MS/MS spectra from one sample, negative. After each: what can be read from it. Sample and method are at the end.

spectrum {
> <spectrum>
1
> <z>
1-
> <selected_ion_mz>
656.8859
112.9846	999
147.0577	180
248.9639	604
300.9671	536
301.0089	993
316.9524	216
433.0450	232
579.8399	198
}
Likely inorganic or metal-containing ion. It comes off at 9.8 min. Energy setting: 40.

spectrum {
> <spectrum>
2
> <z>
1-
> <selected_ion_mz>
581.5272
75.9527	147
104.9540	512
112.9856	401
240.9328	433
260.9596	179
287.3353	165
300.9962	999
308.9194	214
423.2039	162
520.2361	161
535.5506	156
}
Likely inorganic or metal-containing ion. It comes off at 9.8 min. Energy setting: 40.

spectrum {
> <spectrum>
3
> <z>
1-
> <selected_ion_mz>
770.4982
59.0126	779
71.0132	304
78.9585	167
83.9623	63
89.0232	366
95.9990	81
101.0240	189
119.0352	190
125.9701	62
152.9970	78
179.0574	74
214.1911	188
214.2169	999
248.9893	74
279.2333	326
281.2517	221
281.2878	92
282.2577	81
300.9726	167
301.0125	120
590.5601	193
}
No confident formula. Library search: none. The spectrum may be mixed. It comes off at 9.7 min. Energy setting: 40.

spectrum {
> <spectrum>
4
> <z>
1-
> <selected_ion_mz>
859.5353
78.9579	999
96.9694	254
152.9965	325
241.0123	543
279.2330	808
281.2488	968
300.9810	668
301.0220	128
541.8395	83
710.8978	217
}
Likely formula C45H81O13P ([M-H]-, ion C45H80O13P-). It comes off at 9.7 min. Energy setting: 40.

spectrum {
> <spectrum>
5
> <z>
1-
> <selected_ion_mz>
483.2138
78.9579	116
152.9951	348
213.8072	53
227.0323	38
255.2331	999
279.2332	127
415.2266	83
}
Best ion formula, uncertain: C22H37NaO8P-. This ion alone may not settle the call. The spectrum may be mixed. It comes off at 9.8 min. Energy setting: 40.

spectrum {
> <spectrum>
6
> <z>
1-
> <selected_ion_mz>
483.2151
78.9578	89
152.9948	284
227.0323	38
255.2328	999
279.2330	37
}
Best ion formula, uncertain: C22H37NaO8P-. This ion alone may not settle the call. The spectrum may be mixed. It comes off at 9.8 min. Energy setting: 40.

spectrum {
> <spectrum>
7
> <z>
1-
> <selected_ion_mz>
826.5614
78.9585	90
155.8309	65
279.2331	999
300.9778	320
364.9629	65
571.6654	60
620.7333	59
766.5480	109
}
Best ion formula, uncertain: C45H81NO10P-. It comes off at 9.7 min. Energy setting: 40.

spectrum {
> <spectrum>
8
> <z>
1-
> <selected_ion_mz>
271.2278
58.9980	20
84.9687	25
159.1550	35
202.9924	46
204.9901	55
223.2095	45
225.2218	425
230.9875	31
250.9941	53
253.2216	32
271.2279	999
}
Losses from the precursor: CH2O2 to 225.2218. Ranked ion formulas (unconfirmed): C16H31O3- (score 0.86, explains 27%). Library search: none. It comes off at 9.7 min. Energy setting: 40.

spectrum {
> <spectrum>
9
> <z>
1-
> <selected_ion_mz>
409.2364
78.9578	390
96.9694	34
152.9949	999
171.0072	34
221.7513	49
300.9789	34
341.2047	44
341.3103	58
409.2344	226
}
Likely the lipid LPA 16:0 (C19H39O7P, [M-H]-). It comes off at 9.7 min. Energy setting: 40.
Peak formulas, by exact mass: m/z 78.9578 O3P- | m/z 152.9949 C3H6O5P- | m/z 409.2344 precursor

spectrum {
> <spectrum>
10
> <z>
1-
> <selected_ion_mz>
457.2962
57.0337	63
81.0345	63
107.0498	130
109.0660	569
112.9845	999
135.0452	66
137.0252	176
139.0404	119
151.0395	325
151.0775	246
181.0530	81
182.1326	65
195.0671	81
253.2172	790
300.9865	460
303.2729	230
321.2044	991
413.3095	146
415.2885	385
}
No confident formula. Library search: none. The spectrum may be mixed. It comes off at 9.8 min. Energy setting: 40.

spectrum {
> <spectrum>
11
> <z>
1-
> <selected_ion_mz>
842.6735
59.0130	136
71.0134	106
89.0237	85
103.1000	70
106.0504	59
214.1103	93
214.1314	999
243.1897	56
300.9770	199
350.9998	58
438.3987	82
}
Best ion formula, uncertain: C48H92NO10-. Some main peaks are unassigned, so the spectrum may be mixed. It comes off at 9.8 min. Energy setting: 40.

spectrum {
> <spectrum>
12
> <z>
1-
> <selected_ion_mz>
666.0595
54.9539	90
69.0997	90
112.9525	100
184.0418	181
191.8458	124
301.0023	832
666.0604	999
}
No confident formula. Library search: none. It comes off at 9.9 min. Energy setting: 40.

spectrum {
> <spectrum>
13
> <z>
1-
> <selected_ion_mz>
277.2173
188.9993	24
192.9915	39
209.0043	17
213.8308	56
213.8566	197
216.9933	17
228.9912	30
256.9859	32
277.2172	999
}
Best ion formula, uncertain: C18H29O2-. It comes off at 9.8 min. Energy setting: 40.

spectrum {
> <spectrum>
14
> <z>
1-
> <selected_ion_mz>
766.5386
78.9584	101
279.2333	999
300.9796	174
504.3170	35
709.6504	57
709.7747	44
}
Composition C43H77NO8P-; not identified further. This scan alone may not settle the call. It comes off at 9.9 min. Energy setting: 40.

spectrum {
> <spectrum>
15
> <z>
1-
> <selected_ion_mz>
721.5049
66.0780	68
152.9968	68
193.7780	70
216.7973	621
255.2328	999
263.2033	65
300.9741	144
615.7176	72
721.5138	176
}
Composition C38H74O10P-; not identified further. This scan alone may not settle the call. It comes off at 9.7 min. Energy setting: 40.

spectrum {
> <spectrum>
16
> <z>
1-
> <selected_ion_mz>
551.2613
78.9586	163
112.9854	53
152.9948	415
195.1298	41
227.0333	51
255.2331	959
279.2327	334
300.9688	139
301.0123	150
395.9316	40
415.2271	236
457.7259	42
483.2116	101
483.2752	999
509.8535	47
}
Best ion formula, uncertain: C23H45NaO11P-. This ion alone may not settle the call. It comes off at 9.7 min. Energy setting: 40.

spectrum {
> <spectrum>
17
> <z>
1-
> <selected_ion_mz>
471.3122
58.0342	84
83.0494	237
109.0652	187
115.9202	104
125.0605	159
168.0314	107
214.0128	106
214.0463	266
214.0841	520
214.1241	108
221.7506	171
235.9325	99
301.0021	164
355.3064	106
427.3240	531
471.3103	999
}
Composition C29H43O5-; not identified further. This scan alone may not settle the call. It comes off at 9.7 min. Energy setting: 40.

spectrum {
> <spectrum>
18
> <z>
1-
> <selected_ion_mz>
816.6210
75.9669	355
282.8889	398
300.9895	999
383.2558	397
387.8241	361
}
Best ion formula, uncertain: C45H86NO11-. This ion alone may not settle the call. Some main peaks are unassigned, so the spectrum may be mixed. It comes off at 9.9 min. Energy setting: 40.

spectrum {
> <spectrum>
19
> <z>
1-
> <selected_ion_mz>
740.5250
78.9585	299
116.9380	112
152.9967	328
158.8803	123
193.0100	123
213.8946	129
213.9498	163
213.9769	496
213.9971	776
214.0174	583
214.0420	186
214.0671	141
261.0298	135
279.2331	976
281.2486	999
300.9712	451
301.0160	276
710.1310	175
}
Best ion formula, uncertain: C41H75NO8P-. It comes off at 9.8 min. Energy setting: 40.

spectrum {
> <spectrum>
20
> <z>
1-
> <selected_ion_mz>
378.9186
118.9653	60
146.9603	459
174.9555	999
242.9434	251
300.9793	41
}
Likely inorganic or metal-containing ion. It comes off at 9.8 min. Energy setting: 40.

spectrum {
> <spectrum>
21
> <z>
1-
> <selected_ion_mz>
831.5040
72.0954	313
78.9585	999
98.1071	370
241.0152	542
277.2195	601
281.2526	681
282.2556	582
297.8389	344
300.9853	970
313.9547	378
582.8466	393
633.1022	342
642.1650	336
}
Likely formula C43H77O13P ([M-H]-, ion C43H76O13P-). It comes off at 9.9 min. Energy setting: 40.

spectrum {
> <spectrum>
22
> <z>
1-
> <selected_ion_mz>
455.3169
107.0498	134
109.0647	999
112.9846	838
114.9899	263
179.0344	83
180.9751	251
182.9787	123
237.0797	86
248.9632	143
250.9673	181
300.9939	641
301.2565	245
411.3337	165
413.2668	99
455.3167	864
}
Composition C29H43O4-; not identified further. This scan alone may not settle the call. The spectrum may be mixed. It comes off at 9.7 min. Energy setting: 40.

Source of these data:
Organism or sample type: Triticum aestivum
MS platform: Thermo Q Exactive HF-X Orbitrap
This injection: extract: 80% methanol; strain: Zhoumai 22; material: grain; method: negative polarity, C18; cultivar: ZM22; sample source: wheat grains
Project: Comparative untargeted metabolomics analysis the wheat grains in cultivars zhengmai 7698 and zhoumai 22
